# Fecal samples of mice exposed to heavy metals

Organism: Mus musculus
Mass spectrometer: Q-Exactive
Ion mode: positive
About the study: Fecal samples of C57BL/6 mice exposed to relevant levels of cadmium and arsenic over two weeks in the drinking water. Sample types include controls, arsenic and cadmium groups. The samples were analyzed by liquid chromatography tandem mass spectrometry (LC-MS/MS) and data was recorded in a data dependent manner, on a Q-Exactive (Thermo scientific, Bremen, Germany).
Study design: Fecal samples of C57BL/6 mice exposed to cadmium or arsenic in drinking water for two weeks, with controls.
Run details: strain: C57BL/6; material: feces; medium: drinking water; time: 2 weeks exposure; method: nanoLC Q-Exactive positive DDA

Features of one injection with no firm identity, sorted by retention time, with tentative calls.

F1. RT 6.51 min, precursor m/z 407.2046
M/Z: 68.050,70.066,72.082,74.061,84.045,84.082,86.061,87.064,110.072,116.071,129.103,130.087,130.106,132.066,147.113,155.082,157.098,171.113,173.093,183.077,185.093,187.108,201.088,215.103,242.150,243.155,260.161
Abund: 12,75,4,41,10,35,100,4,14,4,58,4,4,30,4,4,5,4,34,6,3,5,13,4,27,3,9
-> Low-mass fragments fit 173.093 C7H13N2O3+, 132.066 C5H10NO3+, 86.061 C4H8NO+, 84.082 C5H10N+, 84.045 C4H6NO+, 74.061 C3H8NO+, 70.066 C4H8N+, 68.050 C4H6N+. Possible markers: 84.082 (lysine or pipecolate immonium), 70.066 (proline immonium). Formula candidates: C18H27N6O5+, score 0.11. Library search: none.

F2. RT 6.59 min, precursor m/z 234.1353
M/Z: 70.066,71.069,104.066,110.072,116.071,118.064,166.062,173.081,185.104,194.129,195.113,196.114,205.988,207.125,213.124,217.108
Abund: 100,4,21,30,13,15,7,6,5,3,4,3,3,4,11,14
assignment: -,-,-,-,-,-,-,C8H13O4+ (loss of C2H7NO),-,-,-,-,-,-,-,C10H17O5+ (loss of NH3)
-> Best ion formula, uncertain: C10H20NO5+. The call may need more than this one scan.

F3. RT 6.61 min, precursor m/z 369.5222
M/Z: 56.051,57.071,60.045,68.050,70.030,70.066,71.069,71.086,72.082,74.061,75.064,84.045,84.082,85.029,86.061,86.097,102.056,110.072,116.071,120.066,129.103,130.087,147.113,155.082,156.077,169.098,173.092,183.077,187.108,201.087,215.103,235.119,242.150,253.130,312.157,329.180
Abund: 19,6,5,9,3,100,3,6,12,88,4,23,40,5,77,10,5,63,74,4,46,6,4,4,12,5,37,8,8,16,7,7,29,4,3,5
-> Low-mass fragments fit 156.077 C6H10N3O2+, 116.071 C5H10NO2+, 102.056 C4H8NO2+, 86.097 C5H12N+, 86.061 C4H8NO+, 84.082 C5H10N+, 84.045 C4H6NO+, 74.061 C3H8NO+, 72.082 C4H10N+, 71.086 C5H11+, 70.066 C4H8N+, 68.050 C4H6N+, 60.045 C2H6NO+, 57.071 C4H9+, 56.051 C3H6N+. Possible markers: 84.082 (lysine or pipecolate immonium), 84.045 (glutamate or glutamine fragment), 70.066 (proline immonium). No formula scored well. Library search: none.
